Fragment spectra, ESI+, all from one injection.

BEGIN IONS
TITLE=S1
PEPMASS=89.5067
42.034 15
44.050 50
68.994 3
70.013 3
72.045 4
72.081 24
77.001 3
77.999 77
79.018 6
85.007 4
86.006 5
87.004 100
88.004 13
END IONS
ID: No annotation. RT 149 s. Energy setting: 30.

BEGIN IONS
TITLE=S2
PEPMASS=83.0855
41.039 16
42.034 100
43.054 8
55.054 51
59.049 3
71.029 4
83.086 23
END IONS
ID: Ion formula C6H11+; adduct and structure open. Some main peaks are unassigned, so the spectrum may be mixed. RT 149 s. Energy setting: 30.

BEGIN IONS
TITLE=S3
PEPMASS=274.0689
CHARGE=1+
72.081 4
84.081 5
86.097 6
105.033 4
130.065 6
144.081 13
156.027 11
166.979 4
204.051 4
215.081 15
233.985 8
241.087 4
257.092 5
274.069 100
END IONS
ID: Ion formula C12H13NNaO5+; adduct and structure open. A better scan would help confirm this. RT 149 s. Energy setting: 30.

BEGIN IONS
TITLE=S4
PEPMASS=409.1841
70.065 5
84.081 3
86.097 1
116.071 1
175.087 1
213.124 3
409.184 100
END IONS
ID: Low-mass fragments fit 116.071 C5H10NO2+, 86.097 C5H12N+, 84.081 C5H10N+, 70.065 C4H8N+. Formula candidates: C15H30N4O7P+, score 0.47. RT 150 s. Energy setting: 30.

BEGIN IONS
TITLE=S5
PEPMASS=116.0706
56.965 4
70.065 100 C4H8N+ (CH2O2 lost)
74.938 2
116.071 95 precursor
END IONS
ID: Tentatively Proline, O=C(O)C1CCCN1 (C5H9NO2, [M+H]+). Class: Carboxylic acids and derivatives. RT 150 s. Energy setting: 30.
Possible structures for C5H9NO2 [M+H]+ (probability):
  Proline, O=C(O)C1CCCN1, p=54%
  none of these, p=46%

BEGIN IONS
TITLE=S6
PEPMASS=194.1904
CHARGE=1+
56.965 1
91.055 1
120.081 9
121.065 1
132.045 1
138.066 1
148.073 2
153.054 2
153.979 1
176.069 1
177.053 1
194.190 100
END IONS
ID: No annotation. RT 151 s. Energy setting: 30.

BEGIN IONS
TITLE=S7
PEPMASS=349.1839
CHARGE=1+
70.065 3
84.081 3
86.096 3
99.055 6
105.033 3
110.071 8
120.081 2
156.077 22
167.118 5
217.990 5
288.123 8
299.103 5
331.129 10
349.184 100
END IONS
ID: Low-mass fragments fit 167.118 C9H15N2O+, 156.077 C6H10N3O2+, 120.081 C8H10N+, 110.071 C5H8N3+, 99.055 C4H7N2O+, 86.096 C5H12N+, 84.081 C5H10N+, 70.065 C4H8N+. RT 151 s. Energy setting: 30.

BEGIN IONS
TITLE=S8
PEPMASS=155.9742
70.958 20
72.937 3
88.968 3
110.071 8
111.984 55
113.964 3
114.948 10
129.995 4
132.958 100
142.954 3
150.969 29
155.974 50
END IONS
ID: Reads as inorganic or metal-containing ion. RT 151 s. Energy setting: 30.

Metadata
Organism or sample type: Medicago sativa (alfalfa silage)
Mass spectrometer: Thermo Orbitrap Exploris 120
Run details: method: positive mode; material: alfalfa silage; treatment: Lactiplantibacillus plantarum BX62 inoculation; factor: BX62 inoculation; chromatography: Reversed phase; Phenomenex Kinetex HILIC (50 x 2.1 mm, 2.6 μm)
Project: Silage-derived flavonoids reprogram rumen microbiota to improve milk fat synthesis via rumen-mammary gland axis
